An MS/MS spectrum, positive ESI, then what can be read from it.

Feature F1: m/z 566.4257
100.1096; 16 (C6H14N+)
114.0896; 39 (C6H12NO+)
142.0853; 68 (C7H12NO2+)
185.1644; 16 (C10H21N2O+)
196.1323; 25 (C11H18NO2+)
199.1795; 46 (C11H23N2O+)
213.1590; 40 (C11H21N2O2+)
227.1750; 79
235.1796; 25 (C14H23N2O+)
276.7100; 26
326.2434; 86 (C17H32N3O3+)
327.2447; 21
340.2600; 100 (C18H34N3O3+)
341.2603; 16
389.7929; 18
439.3264; 28
453.3421; 32
566.4269; 19 (precursor)
C30H56N5O5+; most likely C30H55N5O5 as [M+H]+. No structure assigned. Elutes at 620 s.

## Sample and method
Organism or sample type: Xenorhabdus
Instrument: impact
Preparation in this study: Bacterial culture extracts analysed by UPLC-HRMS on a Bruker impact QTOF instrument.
Study: Xenorhabdus Photorhabdus GoetheUni
